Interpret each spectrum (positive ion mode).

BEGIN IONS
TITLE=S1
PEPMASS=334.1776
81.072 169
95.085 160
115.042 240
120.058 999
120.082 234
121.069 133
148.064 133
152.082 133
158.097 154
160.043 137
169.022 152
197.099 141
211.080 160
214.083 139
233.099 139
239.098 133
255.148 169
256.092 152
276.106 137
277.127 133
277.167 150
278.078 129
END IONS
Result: Fragments with one fitting formula: 158.097 C11H12N+. RT = 3.4 min

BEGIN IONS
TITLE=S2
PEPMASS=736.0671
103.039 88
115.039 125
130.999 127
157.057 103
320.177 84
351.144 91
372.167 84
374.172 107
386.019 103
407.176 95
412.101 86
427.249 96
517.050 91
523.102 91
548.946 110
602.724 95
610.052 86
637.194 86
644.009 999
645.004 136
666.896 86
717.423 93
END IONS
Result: Precursor loses C3H9NO2 to 645.004. Fragments with one fitting formula: 103.039 C4H7O3+. RT = 4.7 min

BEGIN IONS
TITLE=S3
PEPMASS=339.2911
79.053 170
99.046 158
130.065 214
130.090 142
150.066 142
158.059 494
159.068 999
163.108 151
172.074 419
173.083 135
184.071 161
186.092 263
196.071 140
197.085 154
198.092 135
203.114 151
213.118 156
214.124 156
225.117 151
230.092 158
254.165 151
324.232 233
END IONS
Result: Fragments with one fitting formula: 130.065 C9H8N+. RT = 7.3 min

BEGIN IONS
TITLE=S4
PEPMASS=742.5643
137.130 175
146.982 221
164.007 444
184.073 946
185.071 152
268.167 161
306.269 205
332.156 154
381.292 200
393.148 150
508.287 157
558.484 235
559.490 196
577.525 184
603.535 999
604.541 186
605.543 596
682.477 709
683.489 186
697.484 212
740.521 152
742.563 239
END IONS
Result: Precursor loses C3H9N to 683.489. RT = 9.0 min

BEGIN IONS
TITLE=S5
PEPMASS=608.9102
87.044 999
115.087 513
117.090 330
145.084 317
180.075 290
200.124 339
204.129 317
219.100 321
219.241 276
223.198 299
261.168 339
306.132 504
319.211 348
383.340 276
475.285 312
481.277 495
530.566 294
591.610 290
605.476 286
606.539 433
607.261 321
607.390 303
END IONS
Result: Fragments with one fitting formula: 115.087 C5H11N2O+, 87.044 C4H7O2+. RT = 9.3 min

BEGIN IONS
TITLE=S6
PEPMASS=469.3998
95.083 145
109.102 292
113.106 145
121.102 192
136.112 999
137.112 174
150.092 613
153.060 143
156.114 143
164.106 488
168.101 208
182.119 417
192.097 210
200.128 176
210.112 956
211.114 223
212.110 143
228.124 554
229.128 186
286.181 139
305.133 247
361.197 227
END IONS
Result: Ranked ion formulas (unconfirmed): C27H53N2O4+ (68% of fragment height). Top candidate: [M+H]+ of C27H52N2O4. Assuming C27H53N2O4+: main product ions: 228.124 C11H18NO4+, 210.112 C11H16NO3+, 200.128 C10H18NO3+, 182.119 C10H16NO2+, 168.101 C9H14NO2+, 164.106 C10H14NO+, 150.092 C9H12NO+, 136.112 C9H14N+, 121.102 C9H13+, 113.106 C6H13N2+, 109.102 C8H13+. RT = 9.8 min

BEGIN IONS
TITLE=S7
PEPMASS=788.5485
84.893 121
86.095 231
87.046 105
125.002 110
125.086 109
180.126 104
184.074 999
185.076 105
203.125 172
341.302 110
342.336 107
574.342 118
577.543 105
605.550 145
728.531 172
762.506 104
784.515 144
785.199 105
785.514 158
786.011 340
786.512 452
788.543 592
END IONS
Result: Best ion formula, uncertain: C42H79NO10P+. This scan alone may not settle the call. RT = 10.5 min

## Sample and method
Source given for the study: Homo sapiens
Acquired on: maXis
Preparation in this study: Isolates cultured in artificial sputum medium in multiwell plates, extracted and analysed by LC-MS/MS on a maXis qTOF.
Material: culture
Medium: artificial sputum medium
Data set: CF Strains ASM Media
Tags: Cystic Fibrosis, isolates, pathogen
Repository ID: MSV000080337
